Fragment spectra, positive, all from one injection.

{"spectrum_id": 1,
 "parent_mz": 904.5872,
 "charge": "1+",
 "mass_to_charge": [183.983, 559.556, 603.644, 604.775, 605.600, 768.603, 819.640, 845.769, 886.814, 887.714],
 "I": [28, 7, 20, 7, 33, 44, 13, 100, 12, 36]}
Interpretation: Tentative composition C47H87NO13P+. Some main peaks are unassigned, so the spectrum may be mixed. tR 3833 s.

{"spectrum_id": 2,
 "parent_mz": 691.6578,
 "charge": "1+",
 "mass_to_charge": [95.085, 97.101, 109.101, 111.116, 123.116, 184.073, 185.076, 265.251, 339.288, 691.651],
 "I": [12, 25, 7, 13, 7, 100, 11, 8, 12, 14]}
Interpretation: Small ions: 123.116 C9H15+, 111.116 C8H15+, 109.101 C8H13+, 97.101 C7H13+, 95.085 C7H11+. No formula scored well. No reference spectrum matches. tR 3835 s.

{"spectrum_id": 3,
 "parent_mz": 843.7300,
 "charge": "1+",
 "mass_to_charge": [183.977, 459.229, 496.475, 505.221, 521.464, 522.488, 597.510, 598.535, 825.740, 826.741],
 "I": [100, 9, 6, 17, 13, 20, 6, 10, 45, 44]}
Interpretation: Tentative composition C49H100N2O6P+. A better scan would help confirm this. tR 3840 s.

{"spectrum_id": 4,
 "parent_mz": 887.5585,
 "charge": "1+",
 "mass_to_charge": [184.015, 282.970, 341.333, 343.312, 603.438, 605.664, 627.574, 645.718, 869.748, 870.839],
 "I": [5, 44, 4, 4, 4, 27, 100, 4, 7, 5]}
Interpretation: Composition C45H85NaO13P+; not identified further. A better scan would help confirm this. tR 3843 s.

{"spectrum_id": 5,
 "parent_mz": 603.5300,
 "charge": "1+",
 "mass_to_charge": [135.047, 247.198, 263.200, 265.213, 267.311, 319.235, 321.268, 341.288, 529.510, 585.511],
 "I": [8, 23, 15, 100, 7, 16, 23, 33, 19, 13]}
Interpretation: Tentative composition C39H71O4+. A better scan would help confirm this. Some main peaks are unassigned, so the spectrum may be mixed. tR 3845 s.

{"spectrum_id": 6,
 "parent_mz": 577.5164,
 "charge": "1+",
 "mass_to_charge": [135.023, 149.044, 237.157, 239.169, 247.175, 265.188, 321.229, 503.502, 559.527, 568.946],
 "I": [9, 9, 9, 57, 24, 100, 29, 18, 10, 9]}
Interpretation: Composition C37H69O4+; not identified further. A better scan would help confirm this. Some main peaks are unassigned, so the spectrum may be mixed. tR 3848 s.

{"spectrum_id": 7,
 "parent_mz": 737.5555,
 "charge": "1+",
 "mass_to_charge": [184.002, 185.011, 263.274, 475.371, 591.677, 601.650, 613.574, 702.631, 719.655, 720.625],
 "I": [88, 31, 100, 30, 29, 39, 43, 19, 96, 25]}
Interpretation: Tentative composition C42H78N2O6P+. A better scan would help confirm this. tR 3851 s.

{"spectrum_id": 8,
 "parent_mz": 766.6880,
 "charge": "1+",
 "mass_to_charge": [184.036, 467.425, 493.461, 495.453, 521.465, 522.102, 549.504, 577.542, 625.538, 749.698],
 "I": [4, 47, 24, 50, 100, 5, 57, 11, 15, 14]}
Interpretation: Composition C47H92NO6+; not identified further. A better scan would help confirm this. tR 3856 s.

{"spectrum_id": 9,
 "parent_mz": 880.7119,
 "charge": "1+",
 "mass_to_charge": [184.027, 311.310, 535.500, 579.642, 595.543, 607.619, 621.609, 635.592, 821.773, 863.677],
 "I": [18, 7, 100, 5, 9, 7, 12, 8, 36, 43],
 "label": ["C8H9O3P+•", "", "", "C40H83O+", "C41H71O2+", "", "", "C41H79O4+", "", ""]}
Interpretation: Tentative composition C52H99NO7P+. A better scan would help confirm this. Estimated probability 0.78. tR 3873 s.

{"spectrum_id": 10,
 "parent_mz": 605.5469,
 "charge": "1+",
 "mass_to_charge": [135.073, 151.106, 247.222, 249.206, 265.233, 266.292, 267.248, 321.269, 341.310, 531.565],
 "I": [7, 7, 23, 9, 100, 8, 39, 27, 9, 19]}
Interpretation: Tentative composition C39H73O4+. tR 3875 s.

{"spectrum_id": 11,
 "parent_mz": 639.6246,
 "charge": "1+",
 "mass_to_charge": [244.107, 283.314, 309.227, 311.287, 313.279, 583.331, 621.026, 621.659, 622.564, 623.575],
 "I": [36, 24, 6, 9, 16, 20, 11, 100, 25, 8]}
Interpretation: Tentative composition C41H83O4+. A better scan would help confirm this. Some main peaks are unassigned, so the spectrum may be mixed. tR 3883 s.

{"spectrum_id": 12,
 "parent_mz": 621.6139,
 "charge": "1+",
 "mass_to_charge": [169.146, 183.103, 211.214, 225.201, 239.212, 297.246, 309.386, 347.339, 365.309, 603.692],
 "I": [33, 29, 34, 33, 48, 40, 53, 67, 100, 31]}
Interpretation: Tentative composition C41H81O3+. A better scan would help confirm this. Some main peaks are unassigned, so the spectrum may be mixed. tR 3884 s.

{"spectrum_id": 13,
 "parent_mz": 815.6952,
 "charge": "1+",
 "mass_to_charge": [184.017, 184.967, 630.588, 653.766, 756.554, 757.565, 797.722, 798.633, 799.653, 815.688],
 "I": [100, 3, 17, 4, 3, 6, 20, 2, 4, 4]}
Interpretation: Tentative composition C47H96N2O6P+. A better scan would help confirm this. tR 3889 s.

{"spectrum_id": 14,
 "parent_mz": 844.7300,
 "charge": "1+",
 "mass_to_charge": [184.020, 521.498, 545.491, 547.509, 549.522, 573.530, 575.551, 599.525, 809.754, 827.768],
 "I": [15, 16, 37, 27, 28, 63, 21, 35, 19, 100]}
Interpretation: Tentative composition C53H98NO6+. A better scan would help confirm this. tR 3904 s.

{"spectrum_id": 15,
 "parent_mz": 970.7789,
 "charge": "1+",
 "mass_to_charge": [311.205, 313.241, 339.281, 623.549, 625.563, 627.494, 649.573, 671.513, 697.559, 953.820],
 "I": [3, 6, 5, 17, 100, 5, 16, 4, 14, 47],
 "label": ["", "", "", "", "", "C40H67O5+", "C41H77O5+", "", "C44H75NO5+•", ""]}
Interpretation: Tentative composition C63H104NO6+. A better scan would help confirm this. Estimated probability 0.84. tR 3906 s.

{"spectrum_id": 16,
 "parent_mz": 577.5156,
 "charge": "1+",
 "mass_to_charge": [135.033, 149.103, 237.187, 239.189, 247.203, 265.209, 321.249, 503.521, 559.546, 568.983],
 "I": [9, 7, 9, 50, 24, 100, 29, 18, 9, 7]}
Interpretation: Tentative composition C37H69O4+. A better scan would help confirm this. tR 3913 s.

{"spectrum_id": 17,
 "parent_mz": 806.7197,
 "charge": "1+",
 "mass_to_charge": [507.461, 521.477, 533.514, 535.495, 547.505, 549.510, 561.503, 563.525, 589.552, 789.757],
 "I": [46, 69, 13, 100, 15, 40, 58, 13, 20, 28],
 "label": ["", "", "", "", "C36H67O3+", "", "", "", "C39H73O3+", ""]}
Interpretation: Tentative composition C50H96NO6+. Estimated probability 0.74. tR 3916 s.

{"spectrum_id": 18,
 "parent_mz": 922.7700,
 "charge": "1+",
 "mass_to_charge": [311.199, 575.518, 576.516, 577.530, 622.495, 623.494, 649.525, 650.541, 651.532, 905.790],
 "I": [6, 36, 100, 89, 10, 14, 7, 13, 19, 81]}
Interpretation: Tentative composition C59H102NO6+. What was isolated is the M+2 isotope of that ion. Estimated probability 0.71. tR 3929 s.

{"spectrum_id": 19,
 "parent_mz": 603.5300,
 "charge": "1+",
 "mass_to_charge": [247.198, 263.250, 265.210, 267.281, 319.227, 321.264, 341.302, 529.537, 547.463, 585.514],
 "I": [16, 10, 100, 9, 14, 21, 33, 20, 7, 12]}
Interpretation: Composition C39H71O4+; not identified further. A better scan would help confirm this. tR 3934 s.

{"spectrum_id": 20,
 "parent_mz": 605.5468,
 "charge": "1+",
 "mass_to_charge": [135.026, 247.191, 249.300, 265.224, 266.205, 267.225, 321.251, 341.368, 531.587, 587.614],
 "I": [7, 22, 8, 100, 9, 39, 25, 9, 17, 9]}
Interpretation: Tentative composition C39H73O4+. A better scan would help confirm this. tR 3938 s.

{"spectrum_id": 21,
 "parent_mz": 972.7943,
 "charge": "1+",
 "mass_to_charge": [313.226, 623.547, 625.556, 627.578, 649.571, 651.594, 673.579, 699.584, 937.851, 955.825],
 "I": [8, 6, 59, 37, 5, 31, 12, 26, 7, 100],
 "label": ["", "", "C45H71N+•", "", "C41H77O5+", "C44H77NO2+•", "C46H75NO2+•", "", "", ""]}
Interpretation: Tentative composition C63H106NO6+. Likely class: Glycerolipids. Estimated probability 0.80. tR 3946 s.

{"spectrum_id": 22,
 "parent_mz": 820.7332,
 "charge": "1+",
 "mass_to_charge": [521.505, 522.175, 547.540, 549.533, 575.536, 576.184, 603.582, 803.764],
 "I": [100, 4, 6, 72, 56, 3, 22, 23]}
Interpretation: Composition C51H98NO6+; not identified further. A better scan would help confirm this. tR 3947 s.

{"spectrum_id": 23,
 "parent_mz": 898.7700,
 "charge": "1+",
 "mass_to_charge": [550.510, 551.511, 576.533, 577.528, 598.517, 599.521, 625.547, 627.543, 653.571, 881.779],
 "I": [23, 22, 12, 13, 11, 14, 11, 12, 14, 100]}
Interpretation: Tentative composition C57H102NO6+. What was isolated is the M+2 isotope of that ion. tR 3949 s.

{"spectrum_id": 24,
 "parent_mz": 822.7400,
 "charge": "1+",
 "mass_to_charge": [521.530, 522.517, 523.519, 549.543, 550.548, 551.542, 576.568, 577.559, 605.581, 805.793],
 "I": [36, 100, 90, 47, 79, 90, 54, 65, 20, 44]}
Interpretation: Tentative composition C51H98NO6+. What was isolated is the M+2 isotope of that ion. tR 3953 s.

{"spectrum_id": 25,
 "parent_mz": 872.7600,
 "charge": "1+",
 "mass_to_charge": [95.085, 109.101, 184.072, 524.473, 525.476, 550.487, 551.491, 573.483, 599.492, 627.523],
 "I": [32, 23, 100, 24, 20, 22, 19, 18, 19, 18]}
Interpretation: Small ions: 109.101 C8H13+, 95.085 C7H11+. No formula scored well. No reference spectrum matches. tR 3954 s.

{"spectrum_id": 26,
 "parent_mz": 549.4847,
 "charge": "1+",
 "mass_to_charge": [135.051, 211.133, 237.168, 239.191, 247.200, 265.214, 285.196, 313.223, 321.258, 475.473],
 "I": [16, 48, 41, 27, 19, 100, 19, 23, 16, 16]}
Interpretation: Tentative composition C35H65O4+. tR 3961 s.

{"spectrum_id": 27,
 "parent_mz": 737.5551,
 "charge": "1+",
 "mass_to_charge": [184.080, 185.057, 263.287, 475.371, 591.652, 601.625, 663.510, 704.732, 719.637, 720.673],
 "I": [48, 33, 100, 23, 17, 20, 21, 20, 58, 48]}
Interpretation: Tentative composition C42H78N2O6P+. A better scan would help confirm this. Some main peaks are unassigned, so the spectrum may be mixed. tR 3965 s.

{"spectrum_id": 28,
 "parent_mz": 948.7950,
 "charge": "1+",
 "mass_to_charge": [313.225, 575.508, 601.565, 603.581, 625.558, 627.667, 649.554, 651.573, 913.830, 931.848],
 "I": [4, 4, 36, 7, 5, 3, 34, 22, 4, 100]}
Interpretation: Tentative composition C61H106NO6+. Some main peaks are unassigned, so the spectrum may be mixed. tR 3969 s.

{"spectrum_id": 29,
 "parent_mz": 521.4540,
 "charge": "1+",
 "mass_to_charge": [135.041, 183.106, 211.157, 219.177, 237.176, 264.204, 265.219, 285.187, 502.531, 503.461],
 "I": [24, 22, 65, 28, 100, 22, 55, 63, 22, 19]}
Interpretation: Composition C33H61O4+; not identified further. A better scan would help confirm this. Some main peaks are unassigned, so the spectrum may be mixed. tR 3970 s.

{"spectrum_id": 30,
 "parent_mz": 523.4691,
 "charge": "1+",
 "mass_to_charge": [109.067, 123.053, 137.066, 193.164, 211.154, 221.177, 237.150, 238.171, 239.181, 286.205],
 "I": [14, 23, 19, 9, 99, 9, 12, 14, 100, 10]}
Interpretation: Composition C33H63O4+; not identified further. A better scan would help confirm this. tR 3975 s.

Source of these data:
Species: Homo sapiens
MS platform: LTQ Orbitrap Velos
Preparation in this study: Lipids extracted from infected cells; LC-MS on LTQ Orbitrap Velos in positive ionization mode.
This injection: method: lipidomics, positive ionization, LTQ Orbitrap Velos; material: cells; treatment: icSARS-CoV infection; strain: 2B4; dose: MOI 5; time: 48 h post-infection
Study: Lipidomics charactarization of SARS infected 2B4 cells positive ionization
